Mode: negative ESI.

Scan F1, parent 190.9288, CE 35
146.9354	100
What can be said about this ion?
Reads as inorganic or metal-containing ion. Estimated probability 0.65.

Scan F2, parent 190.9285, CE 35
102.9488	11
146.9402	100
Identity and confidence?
Reads as inorganic or metal-containing ion. Estimated probability 0.65.

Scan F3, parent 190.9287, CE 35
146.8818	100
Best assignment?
Reads as inorganic or metal-containing ion. Estimated probability 0.65.

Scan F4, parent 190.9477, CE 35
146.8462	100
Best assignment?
Reads as inorganic or metal-containing ion. Estimated probability 0.65.

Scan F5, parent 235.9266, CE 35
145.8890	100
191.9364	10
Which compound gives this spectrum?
Reads as inorganic or metal-containing ion. Estimated probability 0.65.

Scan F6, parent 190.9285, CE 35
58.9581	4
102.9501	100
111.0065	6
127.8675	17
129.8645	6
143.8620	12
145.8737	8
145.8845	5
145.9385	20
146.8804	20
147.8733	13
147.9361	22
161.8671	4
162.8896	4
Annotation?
Reads as inorganic or metal-containing ion. Estimated probability 0.65.

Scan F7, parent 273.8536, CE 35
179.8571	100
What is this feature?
Reads as inorganic or metal-containing ion. Estimated probability 0.80.

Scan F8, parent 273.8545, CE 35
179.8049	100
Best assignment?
Reads as inorganic or metal-containing ion. A better scan would help confirm this. Estimated probability 0.78.

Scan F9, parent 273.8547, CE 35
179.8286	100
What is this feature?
Reads as inorganic or metal-containing ion. A better scan would help confirm this. Estimated probability 0.78.

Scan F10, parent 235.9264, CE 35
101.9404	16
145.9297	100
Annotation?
Reads as inorganic or metal-containing ion. Estimated probability 0.65.

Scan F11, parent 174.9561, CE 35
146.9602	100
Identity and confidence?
Reads as inorganic or metal-containing ion. Estimated probability 0.65.

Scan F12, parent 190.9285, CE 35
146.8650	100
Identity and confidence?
Reads as inorganic or metal-containing ion. Estimated probability 0.65.

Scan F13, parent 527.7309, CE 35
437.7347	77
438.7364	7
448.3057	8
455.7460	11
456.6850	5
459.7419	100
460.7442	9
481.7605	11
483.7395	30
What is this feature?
Reads as inorganic or metal-containing ion. Estimated probability 0.80.

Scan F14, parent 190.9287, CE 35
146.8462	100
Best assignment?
Reads as inorganic or metal-containing ion. Estimated probability 0.65.

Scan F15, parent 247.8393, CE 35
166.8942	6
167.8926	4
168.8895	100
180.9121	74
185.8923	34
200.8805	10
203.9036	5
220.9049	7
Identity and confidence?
Reads as inorganic or metal-containing ion. Estimated probability 0.80.

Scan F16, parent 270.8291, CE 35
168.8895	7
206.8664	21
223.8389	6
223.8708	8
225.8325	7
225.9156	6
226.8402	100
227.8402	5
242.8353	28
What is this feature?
Reads as inorganic or metal-containing ion. Estimated probability 0.80.

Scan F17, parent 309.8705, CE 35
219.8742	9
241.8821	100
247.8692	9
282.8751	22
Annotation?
Reads as inorganic or metal-containing ion. Estimated probability 0.80.
